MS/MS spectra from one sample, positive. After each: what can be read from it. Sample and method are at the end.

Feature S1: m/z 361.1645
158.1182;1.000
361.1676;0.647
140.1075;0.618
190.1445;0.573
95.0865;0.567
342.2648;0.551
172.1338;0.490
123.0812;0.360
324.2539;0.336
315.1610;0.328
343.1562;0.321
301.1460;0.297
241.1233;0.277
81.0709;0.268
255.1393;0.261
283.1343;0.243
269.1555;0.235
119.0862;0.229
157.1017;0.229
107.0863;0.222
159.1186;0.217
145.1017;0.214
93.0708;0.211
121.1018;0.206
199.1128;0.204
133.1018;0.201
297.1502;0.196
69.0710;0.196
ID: Likely formula C20H24O6 ([M+H]+, ion C20H25O6+). Estimated probability 0.85. Observed at 462 s.
Fragment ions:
  m/z 69.0710 C5H9+
  m/z 81.0709 C6H9+
  m/z 93.0708 C7H9+
  m/z 95.0865 C7H11+
  m/z 107.0863 C8H11+
  m/z 119.0862 C9H11+
  m/z 157.1017 C12H13+
  m/z 199.1128 C14H15O+
  m/z 241.1233 C16H17O2+
  m/z 255.1393 C17H19O2+
  m/z 269.1555 C18H21O2+ (loss of C2H4O4)
  m/z 283.1343 C18H19O3+ (loss of C2H6O3)
  m/z 297.1502 C19H21O3+ (loss of CH2O2 + H2O)
  m/z 301.1460 C18H21O4+ (loss of C2H4O2)
  m/z 315.1610 C19H23O4+ (loss of CH2O2)
  m/z 343.1562 C20H23O5+ (loss of H2O)
  m/z 361.1676 C20H25O6+ (precursor)

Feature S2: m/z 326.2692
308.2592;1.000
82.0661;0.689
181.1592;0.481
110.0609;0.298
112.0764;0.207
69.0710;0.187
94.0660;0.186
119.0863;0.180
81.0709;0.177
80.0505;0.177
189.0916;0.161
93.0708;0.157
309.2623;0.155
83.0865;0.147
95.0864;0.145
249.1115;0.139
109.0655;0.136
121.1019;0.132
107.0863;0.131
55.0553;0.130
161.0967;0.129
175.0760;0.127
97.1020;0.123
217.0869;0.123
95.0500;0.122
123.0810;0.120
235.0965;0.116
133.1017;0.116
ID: Ion formula C19H36NO3+; adduct and structure open. Estimated probability 0.99. Observed at 477 s.
Fragment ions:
  m/z 55.0553 C4H7+
  m/z 69.0710 C5H9+
  m/z 80.0505 C5H6N+
  m/z 81.0709 C6H9+
  m/z 82.0661 C5H8N+
  m/z 83.0865 C6H11+
  m/z 93.0708 C7H9+
  m/z 94.0660 C6H8N+
  m/z 95.0500 C6H7O+
  m/z 95.0864 C7H11+
  m/z 97.1020 C7H13+
  m/z 107.0863 C8H11+
  m/z 109.0655 C7H9O+
  m/z 110.0609 C6H8NO+
  m/z 112.0764 C6H10NO+
  m/z 119.0863 C9H11+
  m/z 161.0967 C11H13O+
  m/z 181.1592 C12H21O+

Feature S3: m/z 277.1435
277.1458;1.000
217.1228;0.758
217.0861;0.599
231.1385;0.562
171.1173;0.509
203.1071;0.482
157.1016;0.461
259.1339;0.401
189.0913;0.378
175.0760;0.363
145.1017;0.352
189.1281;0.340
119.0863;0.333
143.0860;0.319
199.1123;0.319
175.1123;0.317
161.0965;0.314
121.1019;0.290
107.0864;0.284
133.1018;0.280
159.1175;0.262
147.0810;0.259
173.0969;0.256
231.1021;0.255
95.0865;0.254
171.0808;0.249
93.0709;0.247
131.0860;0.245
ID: Ion formula C16H21O4+; adduct and structure open. Estimated probability 1.00. Observed at 482 s.
Fragment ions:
  m/z 93.0709 C7H9+
  m/z 95.0865 C7H11+
  m/z 107.0864 C8H11+
  m/z 119.0863 C9H11+
  m/z 131.0860 C10H11+
  m/z 143.0860 C11H11+
  m/z 147.0810 C10H11O+
  m/z 157.1016 C12H13+
  m/z 159.1175 C12H15+
  m/z 161.0965 C11H13O+
  m/z 171.0808 C12H11O+
  m/z 171.1173 C13H15+
  m/z 173.0969 C12H13O+
  m/z 175.0760 C11H11O2+
  m/z 175.1123 C12H15O+
  m/z 189.1281 C13H17O+ (loss of C3H4O3)
  m/z 199.1123 C14H15O+ (loss of C2H6O3)
  m/z 203.1071 C13H15O2+ (loss of C3H6O2)
  m/z 259.1339 C16H19O3+ (loss of H2O)
  m/z 277.1458 C16H21O4+ (precursor)

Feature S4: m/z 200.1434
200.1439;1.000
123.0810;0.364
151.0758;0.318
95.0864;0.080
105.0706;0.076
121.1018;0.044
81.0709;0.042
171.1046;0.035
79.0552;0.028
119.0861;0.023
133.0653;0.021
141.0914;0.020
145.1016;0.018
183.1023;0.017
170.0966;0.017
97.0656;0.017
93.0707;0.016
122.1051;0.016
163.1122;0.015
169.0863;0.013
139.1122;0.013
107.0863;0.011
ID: Ion formula C14H18N+; adduct and structure open. Observed at 461 s.

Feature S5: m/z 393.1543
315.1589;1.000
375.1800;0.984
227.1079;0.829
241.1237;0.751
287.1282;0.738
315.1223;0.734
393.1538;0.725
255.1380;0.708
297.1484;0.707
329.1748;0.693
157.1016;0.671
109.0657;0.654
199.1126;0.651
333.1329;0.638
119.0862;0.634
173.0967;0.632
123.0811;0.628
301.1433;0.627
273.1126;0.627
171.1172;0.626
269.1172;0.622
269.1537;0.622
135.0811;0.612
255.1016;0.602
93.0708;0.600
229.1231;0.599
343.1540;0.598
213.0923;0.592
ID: Best ion formula, uncertain: C20H25O8+. Another ion of the same compound would help confirm this. Estimated probability 0.68. Observed at 465 s.
Fragment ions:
  m/z 93.0708 C7H9+
  m/z 109.0657 C7H9O+
  m/z 119.0862 C9H11+
  m/z 157.1016 C12H13+
  m/z 171.1172 C13H15+
  m/z 173.0967 C12H13O+
  m/z 199.1126 C14H15O+
  m/z 213.0923 C14H13O2+
  m/z 227.1079 C15H15O2+
  m/z 229.1231 C15H17O2+
  m/z 241.1237 C16H17O2+
  m/z 393.1538 C20H25O8+ (precursor)

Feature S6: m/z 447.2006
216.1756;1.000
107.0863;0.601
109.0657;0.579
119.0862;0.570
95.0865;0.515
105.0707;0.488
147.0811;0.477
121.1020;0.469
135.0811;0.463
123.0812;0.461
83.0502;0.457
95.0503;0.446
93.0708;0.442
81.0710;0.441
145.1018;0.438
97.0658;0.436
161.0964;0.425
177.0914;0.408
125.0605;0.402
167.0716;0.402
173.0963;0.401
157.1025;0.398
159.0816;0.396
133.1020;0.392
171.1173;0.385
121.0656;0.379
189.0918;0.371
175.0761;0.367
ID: Ion formula C24H31O8+; adduct and structure open. Estimated probability 1.00. Observed at 468 s.
Fragment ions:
  m/z 81.0710 C6H9+
  m/z 83.0502 C5H7O+
  m/z 93.0708 C7H9+
  m/z 95.0503 C6H7O+
  m/z 95.0865 C7H11+
  m/z 97.0658 C6H9O+
  m/z 105.0707 C8H9+
  m/z 107.0863 C8H11+
  m/z 109.0657 C7H9O+
  m/z 119.0862 C9H11+
  m/z 121.0656 C8H9O+
  m/z 125.0605 C7H9O2+
  m/z 147.0811 C10H11O+
  m/z 157.1025 C12H13+
  m/z 159.0816 C11H11O+
  m/z 161.0964 C11H13O+
  m/z 167.0716 C9H11O3+
  m/z 171.1173 C13H15+
  m/z 175.0761 C11H11O2+
  m/z 177.0914 C11H13O2+
  m/z 189.0918 C12H13O2+

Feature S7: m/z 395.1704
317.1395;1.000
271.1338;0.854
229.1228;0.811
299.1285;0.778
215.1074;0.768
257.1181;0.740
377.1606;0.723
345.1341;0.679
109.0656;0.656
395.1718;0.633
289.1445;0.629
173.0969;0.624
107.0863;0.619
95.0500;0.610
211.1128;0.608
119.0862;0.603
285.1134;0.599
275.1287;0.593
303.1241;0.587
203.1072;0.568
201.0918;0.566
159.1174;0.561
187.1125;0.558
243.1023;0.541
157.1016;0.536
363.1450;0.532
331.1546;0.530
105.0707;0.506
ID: Likely formula C20H26O8 ([M+H]+, ion C20H27O8+). Estimated probability 0.93. Observed at 437 s.
Fragment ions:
  m/z 95.0500 C6H7O+
  m/z 105.0707 C8H9+
  m/z 107.0863 C8H11+
  m/z 109.0656 C7H9O+
  m/z 119.0862 C9H11+
  m/z 157.1016 C12H13+
  m/z 159.1174 C12H15+
  m/z 173.0969 C12H13O+
  m/z 187.1125 C13H15O+
  m/z 201.0918 C13H13O2+
  m/z 203.1072 C13H15O2+
  m/z 211.1128 C15H15O+
  m/z 215.1074 C14H15O2+
  m/z 243.1023 C15H15O3+
  m/z 257.1181 C16H17O3+
  m/z 285.1134 C17H17O4+
  m/z 303.1241 C17H19O5+ (loss of C3H8O3)
  m/z 395.1718 C20H27O8+ (precursor)

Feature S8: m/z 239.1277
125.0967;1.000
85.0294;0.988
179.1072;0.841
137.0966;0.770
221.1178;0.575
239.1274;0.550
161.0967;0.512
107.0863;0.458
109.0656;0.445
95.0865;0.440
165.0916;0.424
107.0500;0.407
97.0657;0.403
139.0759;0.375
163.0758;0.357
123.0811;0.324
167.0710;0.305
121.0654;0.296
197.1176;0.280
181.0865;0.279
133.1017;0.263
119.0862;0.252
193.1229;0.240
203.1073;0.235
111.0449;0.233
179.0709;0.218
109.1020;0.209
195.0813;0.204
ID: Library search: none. Formula: undetermined. Neutral losses: H2O to 221.1178, C2H2O to 197.1176, C2H4O2 to 179.1072, C5H8O4 to 107.0863. By mass alone: 137.0966 C9H13O+, 125.0967 C8H13O+, 121.0654 C8H9O+, 119.0862 C9H11+, 111.0449 C6H7O2+, 109.1020 C8H13+, 109.0656 C7H9O+, 107.0863 C8H11+, 107.0500 C7H7O+, 97.0657 C6H9O+, 95.0865 C7H11+, 85.0294 C4H5O2+. Observed at 451 s.

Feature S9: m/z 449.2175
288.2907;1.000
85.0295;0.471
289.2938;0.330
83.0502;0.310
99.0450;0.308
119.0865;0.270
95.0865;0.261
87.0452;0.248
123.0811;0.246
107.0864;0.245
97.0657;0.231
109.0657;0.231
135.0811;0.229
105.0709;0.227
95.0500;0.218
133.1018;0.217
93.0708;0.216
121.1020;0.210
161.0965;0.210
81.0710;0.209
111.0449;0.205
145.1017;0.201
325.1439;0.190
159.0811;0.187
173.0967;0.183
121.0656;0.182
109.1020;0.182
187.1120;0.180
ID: Likely formula C24H32O8 ([M+H]+, ion C24H33O8+). Estimated probability 0.91. Observed at 483 s.
Fragment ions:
  m/z 81.0710 C6H9+
  m/z 83.0502 C5H7O+
  m/z 85.0295 C4H5O2+
  m/z 87.0452 C4H7O2+
  m/z 93.0708 C7H9+
  m/z 95.0500 C6H7O+
  m/z 95.0865 C7H11+
  m/z 97.0657 C6H9O+
  m/z 99.0450 C5H7O2+
  m/z 105.0709 C8H9+
  m/z 107.0864 C8H11+
  m/z 109.0657 C7H9O+
  m/z 109.1020 C8H13+
  m/z 111.0449 C6H7O2+
  m/z 119.0865 C9H11+
  m/z 121.0656 C8H9O+
  m/z 159.0811 C11H11O+
  m/z 161.0965 C11H13O+
  m/z 173.0967 C12H13O+

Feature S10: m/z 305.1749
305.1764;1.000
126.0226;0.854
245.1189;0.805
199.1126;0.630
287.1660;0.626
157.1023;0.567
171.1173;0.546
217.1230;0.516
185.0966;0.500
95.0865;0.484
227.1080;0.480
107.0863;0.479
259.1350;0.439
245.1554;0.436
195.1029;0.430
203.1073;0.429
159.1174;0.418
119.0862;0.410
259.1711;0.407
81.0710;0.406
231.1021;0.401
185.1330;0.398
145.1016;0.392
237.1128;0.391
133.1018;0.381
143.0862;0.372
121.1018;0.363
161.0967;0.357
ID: Ion formula C18H25O4+; adduct and structure open. Estimated probability 0.96. Observed at 477 s.
Fragment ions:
  m/z 81.0710 C6H9+
  m/z 95.0865 C7H11+
  m/z 107.0863 C8H11+
  m/z 119.0862 C9H11+
  m/z 143.0862 C11H11+
  m/z 157.1023 C12H13+
  m/z 159.1174 C12H15+
  m/z 161.0967 C11H13O+
  m/z 171.1173 C13H15+
  m/z 185.0966 C13H13O+
  m/z 185.1330 C14H17+
  m/z 195.1029 C11H15O3+
  m/z 199.1126 C14H15O+
  m/z 203.1073 C13H15O2+
  m/z 217.1230 C14H17O2+ (loss of C4H8O2)
  m/z 227.1080 C15H15O2+ (loss of C3H10O2)
  m/z 245.1189 C15H17O3+ (loss of C3H8O)
  m/z 245.1554 C16H21O2+ (loss of C2H4O2)
  m/z 259.1350 C16H19O3+ (loss of C2H6O)
  m/z 259.1711 C17H23O2+ (loss of CH2O2)
  m/z 287.1660 C18H23O3+ (loss of H2O)
  m/z 305.1764 C18H25O4+ (precursor)

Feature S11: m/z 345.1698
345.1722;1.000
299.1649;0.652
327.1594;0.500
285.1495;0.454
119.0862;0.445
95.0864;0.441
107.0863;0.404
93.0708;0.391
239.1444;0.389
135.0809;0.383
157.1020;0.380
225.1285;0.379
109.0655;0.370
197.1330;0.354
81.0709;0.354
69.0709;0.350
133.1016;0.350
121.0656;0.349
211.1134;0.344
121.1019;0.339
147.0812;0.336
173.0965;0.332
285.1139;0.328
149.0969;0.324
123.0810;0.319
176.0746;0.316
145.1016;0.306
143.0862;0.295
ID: Ion formula C20H25O5+; adduct and structure open. Estimated probability 1.00. Observed at 435 s.
Fragment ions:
  m/z 69.0709 C5H9+
  m/z 81.0709 C6H9+
  m/z 93.0708 C7H9+
  m/z 95.0864 C7H11+
  m/z 107.0863 C8H11+
  m/z 109.0655 C7H9O+
  m/z 119.0862 C9H11+
  m/z 121.0656 C8H9O+
  m/z 143.0862 C11H11+
  m/z 147.0812 C10H11O+
  m/z 149.0969 C10H13O+
  m/z 157.1020 C12H13+
  m/z 173.0965 C12H13O+
  m/z 197.1330 C15H17+
  m/z 211.1134 C15H15O+
  m/z 225.1285 C16H17O+
  m/z 239.1444 C17H19O+
  m/z 285.1139 C17H17O4+ (loss of C3H8O)
  m/z 345.1722 C20H25O5+ (precursor)

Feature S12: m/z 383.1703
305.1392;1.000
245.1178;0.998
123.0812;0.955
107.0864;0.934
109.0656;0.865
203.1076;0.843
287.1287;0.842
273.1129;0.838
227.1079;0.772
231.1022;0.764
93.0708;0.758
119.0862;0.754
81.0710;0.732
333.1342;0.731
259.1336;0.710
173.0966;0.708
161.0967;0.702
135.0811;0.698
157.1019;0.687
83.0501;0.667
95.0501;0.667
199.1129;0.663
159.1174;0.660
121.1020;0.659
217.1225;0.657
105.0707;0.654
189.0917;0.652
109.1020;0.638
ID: Likely formula C19H26O8 ([M+H]+, ion C19H27O8+). Estimated probability 0.83. Observed at 467 s.
Fragment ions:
  m/z 81.0710 C6H9+
  m/z 83.0501 C5H7O+
  m/z 93.0708 C7H9+
  m/z 95.0501 C6H7O+
  m/z 105.0707 C8H9+
  m/z 107.0864 C8H11+
  m/z 109.0656 C7H9O+
  m/z 109.1020 C8H13+
  m/z 119.0862 C9H11+
  m/z 157.1019 C12H13+
  m/z 159.1174 C12H15+
  m/z 161.0967 C11H13O+
  m/z 173.0966 C12H13O+
  m/z 189.0917 C12H13O2+
  m/z 199.1129 C14H15O+
  m/z 203.1076 C13H15O2+

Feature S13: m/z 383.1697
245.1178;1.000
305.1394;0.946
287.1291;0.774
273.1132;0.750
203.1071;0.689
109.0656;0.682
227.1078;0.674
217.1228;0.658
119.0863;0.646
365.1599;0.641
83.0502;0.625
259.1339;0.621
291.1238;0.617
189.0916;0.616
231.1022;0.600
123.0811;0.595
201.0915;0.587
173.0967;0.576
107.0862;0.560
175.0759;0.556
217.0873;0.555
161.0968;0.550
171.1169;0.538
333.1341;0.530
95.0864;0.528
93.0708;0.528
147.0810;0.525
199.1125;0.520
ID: Likely formula C19H26O8 ([M+H]+, ion C19H27O8+). Estimated probability 0.96. Observed at 447 s.
Fragment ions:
  m/z 83.0502 C5H7O+
  m/z 93.0708 C7H9+
  m/z 95.0864 C7H11+
  m/z 107.0862 C8H11+
  m/z 109.0656 C7H9O+
  m/z 119.0863 C9H11+
  m/z 147.0810 C10H11O+
  m/z 161.0968 C11H13O+
  m/z 173.0967 C12H13O+
  m/z 175.0759 C11H11O2+
  m/z 189.0916 C12H13O2+
  m/z 199.1125 C14H15O+
  m/z 201.0915 C13H13O2+
  m/z 203.1071 C13H15O2+
  m/z 217.0873 C13H13O3+
  m/z 231.1022 C14H15O3+
  m/z 259.1339 C16H19O3+
  m/z 273.1132 C16H17O4+
  m/z 287.1291 C17H19O4+ (loss of C2H8O4)
  m/z 291.1238 C16H19O5+ (loss of C3H8O3)

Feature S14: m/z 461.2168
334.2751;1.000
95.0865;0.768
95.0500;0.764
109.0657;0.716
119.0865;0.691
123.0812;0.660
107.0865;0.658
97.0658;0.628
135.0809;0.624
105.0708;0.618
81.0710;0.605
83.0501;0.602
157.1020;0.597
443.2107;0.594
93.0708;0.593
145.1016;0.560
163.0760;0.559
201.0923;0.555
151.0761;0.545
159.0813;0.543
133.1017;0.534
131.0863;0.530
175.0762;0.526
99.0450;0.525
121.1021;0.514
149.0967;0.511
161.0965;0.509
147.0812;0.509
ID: Likely formula C25H32O8 ([M+H]+, ion C25H33O8+). Estimated probability 0.83. Observed at 469 s.
Fragment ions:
  m/z 81.0710 C6H9+
  m/z 83.0501 C5H7O+
  m/z 93.0708 C7H9+
  m/z 95.0500 C6H7O+
  m/z 95.0865 C7H11+
  m/z 97.0658 C6H9O+
  m/z 99.0450 C5H7O2+
  m/z 105.0708 C8H9+
  m/z 107.0865 C8H11+
  m/z 109.0657 C7H9O+
  m/z 119.0865 C9H11+
  m/z 131.0863 C10H11+
  m/z 147.0812 C10H11O+
  m/z 149.0967 C10H13O+
  m/z 151.0761 C9H11O2+
  m/z 157.1020 C12H13+
  m/z 159.0813 C11H11O+
  m/z 161.0965 C11H13O+
  m/z 163.0760 C10H11O2+
  m/z 175.0762 C11H11O2+
  m/z 201.0923 C13H13O2+
  m/z 443.2107 C25H31O7+ (loss of H2O)

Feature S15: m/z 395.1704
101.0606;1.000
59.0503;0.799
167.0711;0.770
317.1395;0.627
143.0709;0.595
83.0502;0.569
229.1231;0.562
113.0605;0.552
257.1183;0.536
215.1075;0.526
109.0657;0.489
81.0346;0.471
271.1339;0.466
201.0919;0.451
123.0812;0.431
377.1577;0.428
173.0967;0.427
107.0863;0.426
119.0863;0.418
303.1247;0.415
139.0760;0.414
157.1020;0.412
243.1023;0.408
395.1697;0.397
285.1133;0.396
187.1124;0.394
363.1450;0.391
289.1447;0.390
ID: Likely formula C20H26O8 ([M+H]+, ion C20H27O8+). Estimated probability 0.88. Observed at 470 s.
Fragment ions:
  m/z 59.0503 C3H7O+
  m/z 81.0346 C5H5O+
  m/z 83.0502 C5H7O+
  m/z 101.0606 C5H9O2+
  m/z 107.0863 C8H11+
  m/z 109.0657 C7H9O+
  m/z 113.0605 C6H9O2+
  m/z 119.0863 C9H11+
  m/z 139.0760 C8H11O2+
  m/z 143.0709 C7H11O3+
  m/z 157.1020 C12H13+
  m/z 167.0711 C9H11O3+
  m/z 173.0967 C12H13O+
  m/z 187.1124 C13H15O+
  m/z 201.0919 C13H13O2+
  m/z 215.1075 C14H15O2+
  m/z 229.1231 C15H17O2+
  m/z 257.1183 C16H17O3+
  m/z 271.1339 C17H19O3+
  m/z 285.1133 C17H17O4+
  m/z 289.1447 C17H21O4+
  m/z 303.1247 C17H19O5+ (loss of C3H8O3)
  m/z 395.1697 C20H27O8+ (precursor)

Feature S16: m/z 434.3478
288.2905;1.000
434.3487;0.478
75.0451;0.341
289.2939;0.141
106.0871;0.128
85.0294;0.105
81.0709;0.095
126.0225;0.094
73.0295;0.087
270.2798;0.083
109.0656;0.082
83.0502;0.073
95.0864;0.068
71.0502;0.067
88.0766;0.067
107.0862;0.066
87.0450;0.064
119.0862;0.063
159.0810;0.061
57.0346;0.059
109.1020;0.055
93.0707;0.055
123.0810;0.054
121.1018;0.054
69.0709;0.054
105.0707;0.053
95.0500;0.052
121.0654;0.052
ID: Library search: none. Formula: undetermined. By mass alone: 121.0654 C8H9O+, 119.0862 C9H11+, 109.1020 C8H13+, 109.0656 C7H9O+, 107.0862 C8H11+, 106.0871 C4H12NO2+, 105.0707 C8H9+, 95.0864 C7H11+, 95.0500 C6H7O+, 93.0707 C7H9+, 88.0766 C4H10NO+, 87.0450 C4H7O2+, 85.0294 C4H5O2+, 83.0502 C5H7O+, 81.0709 C6H9+. Observed at 453 s.

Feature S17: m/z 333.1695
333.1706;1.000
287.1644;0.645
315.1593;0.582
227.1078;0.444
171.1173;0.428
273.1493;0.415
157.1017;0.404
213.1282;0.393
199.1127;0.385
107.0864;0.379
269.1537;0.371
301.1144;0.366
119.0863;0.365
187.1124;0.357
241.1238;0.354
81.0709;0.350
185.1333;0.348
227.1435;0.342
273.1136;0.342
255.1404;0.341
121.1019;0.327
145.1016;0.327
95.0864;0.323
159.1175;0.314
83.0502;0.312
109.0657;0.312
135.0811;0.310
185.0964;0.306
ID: Ion formula C19H25O5+; adduct and structure open. Estimated probability 1.00. Observed at 452 s.
Fragment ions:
  m/z 81.0709 C6H9+
  m/z 83.0502 C5H7O+
  m/z 95.0864 C7H11+
  m/z 107.0864 C8H11+
  m/z 109.0657 C7H9O+
  m/z 119.0863 C9H11+
  m/z 157.1017 C12H13+
  m/z 159.1175 C12H15+
  m/z 171.1173 C13H15+
  m/z 185.0964 C13H13O+
  m/z 185.1333 C14H17+
  m/z 187.1124 C13H15O+
  m/z 199.1127 C14H15O+
  m/z 213.1282 C15H17O+
  m/z 227.1078 C15H15O2+
  m/z 241.1238 C16H17O2+ (loss of C3H8O3)
  m/z 255.1404 C17H19O2+ (loss of C2H6O3)
  m/z 273.1136 C16H17O4+ (loss of C3H8O)
  m/z 333.1706 C19H25O5+ (precursor)

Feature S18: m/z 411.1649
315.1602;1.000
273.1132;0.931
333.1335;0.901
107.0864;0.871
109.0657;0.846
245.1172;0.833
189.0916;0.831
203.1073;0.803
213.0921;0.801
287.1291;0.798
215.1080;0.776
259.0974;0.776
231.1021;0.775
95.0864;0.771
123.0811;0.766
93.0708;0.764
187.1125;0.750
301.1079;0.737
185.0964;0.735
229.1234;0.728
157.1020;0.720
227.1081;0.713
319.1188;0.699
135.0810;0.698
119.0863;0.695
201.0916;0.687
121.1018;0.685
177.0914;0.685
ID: Likely formula C20H26O9 ([M+H]+, ion C20H27O9+). Estimated probability 0.71. Observed at 461 s.
Fragment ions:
  m/z 93.0708 C7H9+
  m/z 95.0864 C7H11+
  m/z 107.0864 C8H11+
  m/z 109.0657 C7H9O+
  m/z 119.0863 C9H11+
  m/z 157.1020 C12H13+
  m/z 177.0914 C11H13O2+
  m/z 187.1125 C13H15O+
  m/z 189.0916 C12H13O2+
  m/z 201.0916 C13H13O2+
  m/z 203.1073 C13H15O2+
  m/z 213.0921 C14H13O2+
  m/z 215.1080 C14H15O2+
  m/z 227.1081 C15H15O2+
  m/z 229.1234 C15H17O2+
  m/z 259.0974 C15H15O4+
  m/z 273.1132 C16H17O4+
  m/z 287.1291 C17H19O4+

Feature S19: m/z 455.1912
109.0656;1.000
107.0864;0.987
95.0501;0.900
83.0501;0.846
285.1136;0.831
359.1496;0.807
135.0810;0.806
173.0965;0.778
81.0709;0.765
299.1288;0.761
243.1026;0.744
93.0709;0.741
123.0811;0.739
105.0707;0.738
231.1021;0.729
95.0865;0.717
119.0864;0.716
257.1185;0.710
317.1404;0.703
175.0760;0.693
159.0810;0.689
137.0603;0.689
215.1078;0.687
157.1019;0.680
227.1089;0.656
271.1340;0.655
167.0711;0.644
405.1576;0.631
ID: Likely formula C22H30O10 ([M+H]+, ion C22H31O10+). Estimated probability 0.83. Observed at 436 s.
Fragment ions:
  m/z 81.0709 C6H9+
  m/z 83.0501 C5H7O+
  m/z 93.0709 C7H9+
  m/z 95.0501 C6H7O+
  m/z 95.0865 C7H11+
  m/z 105.0707 C8H9+
  m/z 107.0864 C8H11+
  m/z 109.0656 C7H9O+
  m/z 119.0864 C9H11+
  m/z 137.0603 C8H9O2+
  m/z 157.1019 C12H13+
  m/z 159.0810 C11H11O+
  m/z 167.0711 C9H11O3+
  m/z 173.0965 C12H13O+
  m/z 175.0760 C11H11O2+
  m/z 215.1078 C14H15O2+
  m/z 227.1089 C15H15O2+
  m/z 243.1026 C15H15O3+
  m/z 257.1185 C16H17O3+
  m/z 271.1340 C17H19O3+
  m/z 317.1404 C18H21O5+
  m/z 405.1576 C21H25O8+ (loss of CH6O2)

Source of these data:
Source given for the study: environmental samples
Preparation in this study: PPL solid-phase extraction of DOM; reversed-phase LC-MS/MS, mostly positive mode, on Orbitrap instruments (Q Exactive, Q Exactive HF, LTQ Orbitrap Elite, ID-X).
Sample metadata: method: laboratory 12; extract: PPL solid-phase extraction; material: algae extract 5% in marine DOM
Data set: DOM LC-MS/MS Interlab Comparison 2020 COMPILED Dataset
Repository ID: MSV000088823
